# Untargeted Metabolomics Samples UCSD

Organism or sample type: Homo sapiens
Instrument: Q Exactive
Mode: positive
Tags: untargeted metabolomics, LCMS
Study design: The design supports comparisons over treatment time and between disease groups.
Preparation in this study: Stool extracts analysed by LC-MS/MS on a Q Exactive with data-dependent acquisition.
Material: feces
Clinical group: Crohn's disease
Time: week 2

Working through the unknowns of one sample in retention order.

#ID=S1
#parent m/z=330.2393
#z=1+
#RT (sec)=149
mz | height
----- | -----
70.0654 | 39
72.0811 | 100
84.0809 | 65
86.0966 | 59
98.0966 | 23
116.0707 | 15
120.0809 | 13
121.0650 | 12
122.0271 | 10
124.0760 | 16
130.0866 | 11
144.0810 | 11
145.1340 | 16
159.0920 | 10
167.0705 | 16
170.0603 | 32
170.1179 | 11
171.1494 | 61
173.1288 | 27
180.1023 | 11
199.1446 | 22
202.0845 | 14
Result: C16H32N3O4+; most likely C16H31N3O4 as [M+H]+. No structure assigned. A better scan would help confirm this.
Assigned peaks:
  70.0654 C4H8N+
  72.0811 C4H10N+
  84.0809 C5H10N+
  86.0966 C5H12N+
  98.0966 C6H12N+
  116.0707 C5H10NO2+
  120.0809 C8H10N+
  121.0650 C8H9O+
  124.0760 C7H10NO+
  130.0866 C6H12NO2+
  144.0810 C10H10N+
  145.1340 C7H17N2O+
  159.0920 C10H11N2+
  167.0705 C9H11O3+
  170.0603 C11H8NO+
  170.1179 C9H16NO2+
  171.1494 C9H19N2O+
  173.1288 C8H17N2O2+
  180.1023 C10H14NO2+
  199.1446 C10H19N2O2+

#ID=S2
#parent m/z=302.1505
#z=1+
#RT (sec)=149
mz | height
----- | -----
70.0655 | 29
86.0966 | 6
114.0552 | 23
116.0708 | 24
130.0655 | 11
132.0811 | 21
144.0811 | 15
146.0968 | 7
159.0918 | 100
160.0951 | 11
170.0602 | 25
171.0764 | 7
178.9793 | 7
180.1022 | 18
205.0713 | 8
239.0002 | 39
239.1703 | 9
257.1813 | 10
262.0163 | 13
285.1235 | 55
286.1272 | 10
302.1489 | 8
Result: Tentatively trp-pro, NC(Cc1c[nH]c2ccccc12)C(=O)N1CCCC1C(=O)O or a related isomer (C16H19N3O3, [M+H]+).
Ranked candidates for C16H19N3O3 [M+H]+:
  69% trp-pro, NC(Cc1c[nH]c2ccccc12)C(=O)N1CCCC1C(=O)O
  31% none of these
Assigned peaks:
  70.0655 C4H8N+
  86.0966 C5H12N+
  114.0552 C5H8NO2+
  116.0708 C5H10NO2+
  130.0655 C9H8N+
  132.0811 C9H10N+
  144.0811 C10H10N+
  146.0968 C10H12N+
  159.0918 C10H11N2+
  170.0602 C11H8NO+
  171.0764 C7H11N2O3+
  180.1022 C10H14NO2+
  285.1235 C16H17N2O3+ loss of NH3
  302.1489 C16H20N3O3+ precursor

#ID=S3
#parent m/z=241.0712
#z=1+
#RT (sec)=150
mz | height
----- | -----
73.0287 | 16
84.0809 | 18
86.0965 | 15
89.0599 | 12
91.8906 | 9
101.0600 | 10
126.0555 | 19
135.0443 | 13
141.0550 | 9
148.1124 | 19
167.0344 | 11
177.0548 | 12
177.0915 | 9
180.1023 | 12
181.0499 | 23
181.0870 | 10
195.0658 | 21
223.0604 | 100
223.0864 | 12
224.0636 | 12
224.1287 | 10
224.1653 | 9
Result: Neutral losses: H2O to 223.0604, CH2O2 to 195.0658, C2H4O2 to 181.0499, CH2O2 + H2O to 177.0548. Low-mass fragments fit 141.0550 C7H9O3+, 101.0600 C5H9O2+, 89.0599 C4H9O2+, 73.0287 C3H5O2+. No confident formula. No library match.

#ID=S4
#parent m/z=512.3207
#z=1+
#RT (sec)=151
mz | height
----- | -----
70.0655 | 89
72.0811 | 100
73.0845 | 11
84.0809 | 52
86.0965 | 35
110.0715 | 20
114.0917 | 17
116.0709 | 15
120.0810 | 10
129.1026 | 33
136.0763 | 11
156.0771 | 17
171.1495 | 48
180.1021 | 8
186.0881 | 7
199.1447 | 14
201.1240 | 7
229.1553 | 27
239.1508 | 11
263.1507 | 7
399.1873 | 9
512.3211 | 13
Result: Low-mass fragments fit 171.1495 C9H19N2O+, 156.0771 C6H10N3O2+, 136.0763 C8H10NO+, 129.1026 C6H13N2O+, 120.0810 C8H10N+, 116.0709 C5H10NO2+, 114.0917 C6H12NO+, 110.0715 C5H8N3+, 86.0965 C5H12N+, 84.0809 C5H10N+, 72.0811 C4H10N+, 70.0655 C4H8N+. No confident formula. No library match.

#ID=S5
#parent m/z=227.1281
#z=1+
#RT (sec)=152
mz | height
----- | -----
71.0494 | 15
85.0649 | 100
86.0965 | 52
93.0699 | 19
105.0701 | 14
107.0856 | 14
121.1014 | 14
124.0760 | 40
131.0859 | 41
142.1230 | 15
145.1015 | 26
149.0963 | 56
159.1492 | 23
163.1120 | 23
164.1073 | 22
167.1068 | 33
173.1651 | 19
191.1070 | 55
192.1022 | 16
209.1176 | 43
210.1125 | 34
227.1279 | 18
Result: Neutral losses: H2O to 209.1176, 2 H2O to 191.1070, C2H4O2 to 167.1068, CH2O2 + H2O to 163.1120. Low-mass fragments fit 164.1073 C10H14NO+, 163.1120 C11H15O+, 149.0963 C10H13O+, 121.1014 C9H13+, 107.0856 C8H11+, 105.0701 C8H9+, 93.0699 C7H9+, 86.0965 C5H12N+, 85.0649 C5H9O+, 71.0494 C4H7O+. No confident formula. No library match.

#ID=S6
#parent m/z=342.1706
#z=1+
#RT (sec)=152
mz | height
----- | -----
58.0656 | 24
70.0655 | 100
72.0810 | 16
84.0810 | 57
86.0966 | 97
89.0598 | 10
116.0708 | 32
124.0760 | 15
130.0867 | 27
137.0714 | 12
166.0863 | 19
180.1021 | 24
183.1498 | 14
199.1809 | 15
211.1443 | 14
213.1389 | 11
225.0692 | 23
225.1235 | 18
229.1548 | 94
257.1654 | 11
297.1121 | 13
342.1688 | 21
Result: C20H24NO4+; most likely C20H24NO4 as [M]+. No structure assigned.
Ranked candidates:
  11% Magnoflorine, COc1cc2c3c(c1[O-])-c1c(ccc(OC)c1O)CC3[N+](C)(C)CC2 as [M]+
  7% COc1cc2c(cc1O)CC1c3c(cc(O)c(OC)c3-2)CC[N+]1(C)C as [M]+
  6% CCN1CCc2cc(OC)c(O)c3c2C1Cc1cc(O)c(OC)cc1-3 as [M+H]+
  5% COc1ccc2c(c1O)-c1c(OC)c(O)cc3c1C(C2)[N+](C)(C)CC3 as [M]+
  4% COc1cc2c3c(c1O)-c1c(ccc(O)c1OC)CC3[N+](C)(C)CC2 as [M]+
  67% none of these
Assigned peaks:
  58.0656 C3H8N+
  70.0655 C4H8N+
  72.0810 C4H10N+
  84.0810 C5H10N+
  86.0966 C5H12N+
  116.0708 C5H10NO2+
  124.0760 C7H10NO+
  130.0867 C6H12NO2+
  166.0863 C9H12NO2+
  180.1021 C10H14NO2+
  297.1121 C18H17O4+ loss of C2H7N
  342.1688 C20H24NO4+ precursor

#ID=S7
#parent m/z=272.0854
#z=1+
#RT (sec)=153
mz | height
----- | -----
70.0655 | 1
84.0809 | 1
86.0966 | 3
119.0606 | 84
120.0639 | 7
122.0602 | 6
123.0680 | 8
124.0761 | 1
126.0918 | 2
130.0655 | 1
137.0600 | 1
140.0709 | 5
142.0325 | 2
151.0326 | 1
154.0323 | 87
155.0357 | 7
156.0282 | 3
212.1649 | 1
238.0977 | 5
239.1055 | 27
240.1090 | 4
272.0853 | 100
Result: [M+H]+ of C14H13N3OS, probably Cc1c(CSc2nc3ccccc3[nH]2)[nH]ccc1=O. Likely class: Benzimidazoles.
Ranked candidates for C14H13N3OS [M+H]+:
  71% Cc1c(CSc2nc3ccccc3[nH]2)[nH]ccc1=O
  29% none of these
Assigned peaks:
  119.0606 C7H7N2+ (piece *c1nc2ccccc2[nH]1)
  122.0602 C7H8NO+ (piece *Cc1[nH]ccc(=O)c1C)
  154.0323 C7H8NOS+ (piece *SCc1[nH]ccc(=O)c1C)
  238.0977 C14H12N3O+ loss of H2S
  239.1055 C14H13N3O+•
  272.0853 C14H14N3OS+ precursor

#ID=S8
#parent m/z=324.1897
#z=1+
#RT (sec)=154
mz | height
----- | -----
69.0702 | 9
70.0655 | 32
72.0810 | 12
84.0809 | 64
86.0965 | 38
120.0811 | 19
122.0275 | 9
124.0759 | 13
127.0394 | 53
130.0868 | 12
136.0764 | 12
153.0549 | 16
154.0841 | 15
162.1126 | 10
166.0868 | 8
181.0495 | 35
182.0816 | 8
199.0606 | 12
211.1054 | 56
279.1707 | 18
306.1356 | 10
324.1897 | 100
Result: C14H27N3NaO4+; most likely C14H27N3O4 as [M+Na]+. No structure assigned. A better scan would help confirm this.
Assigned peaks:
  69.0702 C5H9+
  70.0655 C4H8N+
  72.0810 C4H10N+
  84.0809 C5H10N+
  86.0965 C5H12N+
  120.0811 C8H10N+
  124.0759 C7H10NO+
  127.0394 C6H7O3+
  130.0868 C6H12NO2+
  136.0764 C8H10NO+
  153.0549 C8H9O3+
  154.0841 C6H13NNaO2+
  162.1126 C7H16NO3+
  166.0868 C9H12NO2+
  182.0816 C9H12NO3+
  211.1054 C8H16N2NaO3+
  324.1897 C14H27N3NaO4+ precursor

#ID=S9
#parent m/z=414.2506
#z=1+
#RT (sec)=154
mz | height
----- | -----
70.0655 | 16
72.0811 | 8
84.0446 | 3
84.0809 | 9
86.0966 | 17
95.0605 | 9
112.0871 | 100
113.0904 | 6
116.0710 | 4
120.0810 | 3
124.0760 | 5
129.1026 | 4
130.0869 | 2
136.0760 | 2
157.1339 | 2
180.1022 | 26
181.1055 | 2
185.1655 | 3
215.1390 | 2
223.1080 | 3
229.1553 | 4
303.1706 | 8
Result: Low-mass fragments fit 112.0871 C5H10N3+, 95.0605 C5H7N2+, 86.0966 C5H12N+, 84.0809 C5H10N+, 72.0811 C4H10N+, 70.0655 C4H8N+. Formula candidates: C22H32N5O3+ (93% of fragment height). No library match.

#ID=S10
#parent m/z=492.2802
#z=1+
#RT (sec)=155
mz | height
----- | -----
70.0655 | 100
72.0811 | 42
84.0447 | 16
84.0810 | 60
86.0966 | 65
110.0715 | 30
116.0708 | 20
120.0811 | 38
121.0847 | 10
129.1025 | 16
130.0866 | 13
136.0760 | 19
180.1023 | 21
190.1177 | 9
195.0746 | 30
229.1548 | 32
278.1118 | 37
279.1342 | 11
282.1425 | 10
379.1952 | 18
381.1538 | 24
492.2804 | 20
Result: Low-mass fragments fit 136.0760 C8H10NO+, 130.0866 C6H12NO2+, 129.1025 C6H13N2O+, 120.0811 C8H10N+, 116.0708 C5H10NO2+, 110.0715 C5H8N3+, 86.0966 C5H12N+, 84.0810 C5H10N+, 84.0447 C4H6NO+, 72.0811 C4H10N+, 70.0655 C4H8N+. No confident formula. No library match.

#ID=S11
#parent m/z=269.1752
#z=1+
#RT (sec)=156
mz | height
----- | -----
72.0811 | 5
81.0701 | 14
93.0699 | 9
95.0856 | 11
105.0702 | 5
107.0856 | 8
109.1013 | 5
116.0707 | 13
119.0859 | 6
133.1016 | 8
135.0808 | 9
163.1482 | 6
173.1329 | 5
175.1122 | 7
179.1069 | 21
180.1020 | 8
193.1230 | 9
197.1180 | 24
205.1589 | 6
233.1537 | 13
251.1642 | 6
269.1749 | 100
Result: Neutral losses: H2O to 251.1642, 2 H2O to 233.1537, CH2O2 + H2O to 205.1589. Low-mass fragments fit 163.1482 C12H19+, 135.0808 C9H11O+, 133.1016 C10H13+, 119.0859 C9H11+, 109.1013 C8H13+, 107.0856 C8H11+, 105.0702 C8H9+, 95.0856 C7H11+, 93.0699 C7H9+, 81.0701 C6H9+, 72.0811 C4H10N+. No confident formula. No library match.

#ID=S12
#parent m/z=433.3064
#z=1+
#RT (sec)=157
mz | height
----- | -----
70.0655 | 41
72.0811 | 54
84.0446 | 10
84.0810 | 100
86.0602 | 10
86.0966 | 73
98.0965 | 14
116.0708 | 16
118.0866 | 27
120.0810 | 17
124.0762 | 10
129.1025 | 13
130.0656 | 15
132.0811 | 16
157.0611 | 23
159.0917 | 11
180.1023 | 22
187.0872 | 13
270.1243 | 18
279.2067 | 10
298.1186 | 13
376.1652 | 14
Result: Best ion formula, uncertain: C25H41N2O4+.
Assigned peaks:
  70.0655 C4H8N+
  72.0811 C4H10N+
  84.0446 C4H6NO+
  84.0810 C5H10N+
  86.0602 C4H8NO+
  86.0966 C5H12N+
  98.0965 C6H12N+
  116.0708 C5H10NO2+
  118.0866 C5H12NO2+
  120.0810 C8H10N+
  124.0762 C7H10NO+
  129.1025 C6H13N2O+
  130.0656 C9H8N+
  132.0811 C9H10N+
  157.0611 C6H9N2O3+
  159.0917 C10H11N2+
  180.1023 C10H14NO2+
  187.0872 C11H11N2O+
  279.2067 C16H27N2O2+

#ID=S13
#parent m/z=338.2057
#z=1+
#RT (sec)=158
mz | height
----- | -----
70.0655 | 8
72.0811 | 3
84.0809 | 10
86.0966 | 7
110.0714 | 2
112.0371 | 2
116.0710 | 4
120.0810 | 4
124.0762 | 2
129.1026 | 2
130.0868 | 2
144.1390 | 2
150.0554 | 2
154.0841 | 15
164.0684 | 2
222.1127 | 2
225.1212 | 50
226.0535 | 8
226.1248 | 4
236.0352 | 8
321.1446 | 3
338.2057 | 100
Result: C15H29N3NaO4+; most likely C15H29N3O4 as [M+Na]+. No structure assigned. A better scan would help confirm this.
Assigned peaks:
  70.0655 C4H8N+
  72.0811 C4H10N+
  84.0809 C5H10N+
  86.0966 C5H12N+
  110.0714 C5H8N3+
  112.0371 C3H7NNaO2+
  116.0710 C5H10NO2+
  120.0810 C8H10N+
  124.0762 C7H10NO+
  130.0868 C6H12NO2+
  144.1390 C8H18NO+
  154.0841 C6H13NNaO2+
  164.0684 C7H11NNaO2+
  222.1127 C12H16NO3+
  225.1212 C9H18N2NaO3+
  338.2057 C15H29N3NaO4+ precursor

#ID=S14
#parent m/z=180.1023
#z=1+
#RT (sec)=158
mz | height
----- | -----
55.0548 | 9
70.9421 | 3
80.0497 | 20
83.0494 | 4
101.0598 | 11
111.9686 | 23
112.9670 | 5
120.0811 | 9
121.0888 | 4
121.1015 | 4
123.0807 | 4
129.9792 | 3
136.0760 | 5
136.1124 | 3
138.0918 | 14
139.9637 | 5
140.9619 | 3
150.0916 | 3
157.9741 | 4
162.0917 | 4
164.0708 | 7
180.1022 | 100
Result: Best ion formula, uncertain: C10H14NO2+.
Ranked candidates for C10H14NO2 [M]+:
  10% carboxybutylpyridinium, O=C(O)CCCC[n+]1ccccc1
  90% none of these
Assigned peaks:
  55.0548 C4H7+
  80.0497 C5H6N+
  83.0494 C5H7O+ loss of C5H7NO
  101.0598 C5H9O2+ loss of C5H5N
  120.0811 C8H10N+ loss of C2H4O2
  121.0888 C8H11N+•
  121.1015 C9H13+ loss of CHNO2
  123.0807 C8H11O+ loss of C2H3NO
  136.0760 C8H10NO+ loss of C2H4O
  136.1124 C9H14N+ loss of CO2
  138.0918 C8H12NO+ loss of C2H2O
  150.0916 C9H12NO+ loss of CH2O
  162.0917 C10H12NO+ loss of H2O
  164.0708 C9H10NO2+ loss of CH4
  180.1022 C10H14NO2+ precursor

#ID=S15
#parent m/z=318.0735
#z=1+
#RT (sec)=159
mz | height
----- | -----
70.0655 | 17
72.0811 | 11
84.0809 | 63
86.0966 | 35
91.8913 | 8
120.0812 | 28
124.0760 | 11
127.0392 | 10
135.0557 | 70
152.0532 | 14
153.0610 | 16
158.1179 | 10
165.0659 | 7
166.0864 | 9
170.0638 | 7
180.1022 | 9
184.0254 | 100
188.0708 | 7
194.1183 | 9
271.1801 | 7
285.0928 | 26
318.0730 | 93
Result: Low-mass fragments fit 158.1179 C8H16NO2+, 127.0392 C6H7O3+, 124.0760 C7H10NO+, 120.0812 C8H10N+, 86.0966 C5H12N+, 84.0809 C5H10N+, 72.0811 C4H10N+, 70.0655 C4H8N+. Formula candidates: C9H17N3NaO6S+ (84% of fragment height). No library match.

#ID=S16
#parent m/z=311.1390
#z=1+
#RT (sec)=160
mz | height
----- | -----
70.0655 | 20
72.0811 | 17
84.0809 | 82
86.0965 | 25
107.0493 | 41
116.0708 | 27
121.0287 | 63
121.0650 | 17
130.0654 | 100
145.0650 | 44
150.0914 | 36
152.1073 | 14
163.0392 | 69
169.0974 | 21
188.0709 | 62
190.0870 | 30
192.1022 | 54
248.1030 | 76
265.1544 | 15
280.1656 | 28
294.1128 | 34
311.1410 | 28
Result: C18H19N2O3+; most likely C18H18N2O3 as [M+H]+. No structure assigned.
Ranked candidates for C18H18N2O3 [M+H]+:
  36% O=C(O)C(Cc1c[nH]c2ccccc12)NCc1ccc(O)cc1
  64% none of these
Assigned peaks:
  70.0655 C4H8N+
  72.0811 C4H10N+
  84.0809 C5H10N+
  86.0965 C5H12N+
  107.0493 C7H7O+
  116.0708 C5H10NO2+
  121.0287 C7H5O2+
  121.0650 C8H9O+
  130.0654 C9H8N+
  145.0650 C10H9O+
  150.0914 C9H12NO+
  152.1073 C9H14NO+
  163.0392 C9H7O3+
  169.0974 C8H13N2O2+
  188.0709 C11H10NO2+
  190.0870 C11H12NO2+
  192.1022 C11H14NO2+
  294.1128 C18H16NO3+ loss of NH3
  311.1410 C18H19N2O3+ precursor

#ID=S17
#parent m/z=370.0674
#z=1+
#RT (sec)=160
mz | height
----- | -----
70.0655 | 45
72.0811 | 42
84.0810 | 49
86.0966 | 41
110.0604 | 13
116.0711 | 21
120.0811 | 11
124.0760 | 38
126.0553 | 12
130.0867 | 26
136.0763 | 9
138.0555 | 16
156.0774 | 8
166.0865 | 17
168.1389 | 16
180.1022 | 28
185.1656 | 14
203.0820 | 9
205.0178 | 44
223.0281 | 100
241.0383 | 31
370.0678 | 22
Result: C15H14F2N3O4S+; most likely C15H13F2N3O4S as [M+H]+. No structure assigned. Likely class: Benzimidazoles. A better scan would help confirm this.
Ranked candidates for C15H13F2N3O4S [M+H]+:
  29% COc1c(CS(=O)c2nc3ccc(OC(F)F)cc3[nH]2)[nH]ccc1=O
  3% COc1c(CSc2nc3cc(O)c(OC(F)F)cc3[nH]2)[nH]ccc1=O (in silico)
  68% none of these
Assigned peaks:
  70.0655 C4H8N+
  72.0811 C4H10N+
  84.0810 C5H10N+
  116.0711 C5H10NO2+
  120.0811 C8H10N+
  124.0760 C7H10NO+
  126.0553 C6H8NO2+
  166.0865 C9H12NO2+
  223.0281 C10H6FNO4+•
  241.0383 C13H7NO4+•
  370.0678 C15H14F2N3O4S+ precursor

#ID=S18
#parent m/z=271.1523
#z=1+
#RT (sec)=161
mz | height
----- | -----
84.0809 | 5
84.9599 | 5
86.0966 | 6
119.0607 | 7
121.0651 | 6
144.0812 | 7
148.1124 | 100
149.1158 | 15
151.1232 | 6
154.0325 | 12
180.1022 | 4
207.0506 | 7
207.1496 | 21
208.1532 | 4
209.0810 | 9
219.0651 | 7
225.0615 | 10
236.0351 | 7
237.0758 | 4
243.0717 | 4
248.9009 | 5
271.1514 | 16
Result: Low-mass fragments fit 151.1232 C9H15N2+, 148.1124 C10H14N+, 144.0812 C10H10N+, 119.0607 C7H7N2+, 86.0966 C5H12N+. No confident formula. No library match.

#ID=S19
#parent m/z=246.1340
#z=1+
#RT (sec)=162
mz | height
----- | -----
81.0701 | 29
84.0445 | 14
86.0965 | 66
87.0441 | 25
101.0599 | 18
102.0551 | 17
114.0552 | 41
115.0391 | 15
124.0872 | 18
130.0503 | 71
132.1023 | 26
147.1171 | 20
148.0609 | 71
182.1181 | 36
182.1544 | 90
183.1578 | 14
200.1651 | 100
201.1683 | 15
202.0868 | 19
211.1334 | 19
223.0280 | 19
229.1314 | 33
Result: C11H20NO5+; most likely C11H19NO5 as [M+H]+. No structure assigned.
Ranked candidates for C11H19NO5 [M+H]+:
  30% Glu-C6:0, CCCCCC(=O)NC(CCC(=O)O)C(=O)O
  6% 2-(3-methylpentanoylamino)pentanedioic acid, CCC(C)CC(=O)NC(CCC(=O)O)C(=O)O
  4% 2-(4-carboxybutanoylamino)-4-methylpentanoic acid, CC(C)CC(NC(=O)CCCC(=O)O)C(=O)O
  60% none of these
Assigned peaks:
  81.0701 C6H9+
  84.0445 C4H6NO+
  86.0965 C5H12N+
  87.0441 C4H7O2+
  101.0599 C5H9O2+
  102.0551 C4H8NO2+
  114.0552 C5H8NO2+
  115.0391 C5H7O3+
  130.0503 C5H8NO3+
  132.1023 C6H14NO2+
  148.0609 C5H10NO4+ loss of C6H10O
  182.1181 C10H16NO2+ loss of CH2O2 + H2O

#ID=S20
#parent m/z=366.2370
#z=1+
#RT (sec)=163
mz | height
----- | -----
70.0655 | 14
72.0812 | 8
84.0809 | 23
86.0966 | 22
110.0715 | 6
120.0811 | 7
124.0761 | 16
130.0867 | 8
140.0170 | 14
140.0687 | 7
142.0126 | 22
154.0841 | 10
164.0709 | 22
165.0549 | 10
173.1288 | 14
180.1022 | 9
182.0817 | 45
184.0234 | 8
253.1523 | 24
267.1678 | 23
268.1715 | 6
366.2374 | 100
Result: C17H33N3NaO4+; most likely C17H33N3O4 as [M+Na]+. No structure assigned. A better scan would help confirm this.
Assigned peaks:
  70.0655 C4H8N+
  72.0812 C4H10N+
  84.0809 C5H10N+
  86.0966 C5H12N+
  110.0715 C5H8N3+
  120.0811 C8H10N+
  124.0761 C7H10NO+
  130.0867 C6H12NO2+
  140.0687 C5H11NNaO2+
  154.0841 C6H13NNaO2+
  164.0709 C9H10NO2+
  165.0549 C9H9O3+
  173.1288 C8H17N2O2+
  180.1022 C10H14NO2+
  182.0817 C9H12NO3+
  253.1523 C11H22N2NaO3+
  267.1678 C12H24N2NaO3+ loss of C5H9NO
  366.2374 C17H33N3NaO4+ precursor

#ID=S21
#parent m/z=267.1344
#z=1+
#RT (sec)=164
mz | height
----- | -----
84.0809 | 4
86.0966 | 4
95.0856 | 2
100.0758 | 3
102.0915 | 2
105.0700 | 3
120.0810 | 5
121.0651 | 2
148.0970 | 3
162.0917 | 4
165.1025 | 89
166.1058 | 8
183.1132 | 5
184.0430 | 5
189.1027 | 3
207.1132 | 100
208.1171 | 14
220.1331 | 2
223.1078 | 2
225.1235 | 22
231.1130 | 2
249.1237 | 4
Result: C13H19N2O4+; most likely C13H18N2O4 as [M+H]+. No structure assigned.
Assigned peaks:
  120.0810 C8H10N+
  165.1025 C9H13N2O+
  183.1132 C9H15N2O2+ loss of C4H4O2
  207.1132 C11H15N2O2+ loss of C2H4O2
  225.1235 C11H17N2O3+ loss of C2H2O
  249.1237 C13H17N2O3+ loss of H2O

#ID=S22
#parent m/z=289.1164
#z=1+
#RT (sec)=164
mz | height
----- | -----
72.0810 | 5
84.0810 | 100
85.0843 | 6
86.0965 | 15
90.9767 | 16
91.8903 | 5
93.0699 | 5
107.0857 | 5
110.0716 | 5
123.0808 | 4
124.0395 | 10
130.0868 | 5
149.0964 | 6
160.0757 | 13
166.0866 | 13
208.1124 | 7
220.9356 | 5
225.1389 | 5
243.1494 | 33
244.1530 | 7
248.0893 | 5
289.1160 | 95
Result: C13H18N2NaO4+; most likely C13H18N2O4 as [M+Na]+. No structure assigned. Another ion of the same compound would help confirm this.
Assigned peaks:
  72.0810 C4H10N+
  84.0810 C5H10N+
  86.0965 C5H12N+
  93.0699 C7H9+
  107.0857 C8H11+
  123.0808 C8H11O+
  124.0395 C6H6NO2+
  130.0868 C6H12NO2+
  149.0964 C10H13O+
  160.0757 C10H10NO+
  166.0866 C9H12NO2+
  248.0893 C11H15NNaO4+ loss of C2H3N
  289.1160 C13H18N2NaO4+ precursor
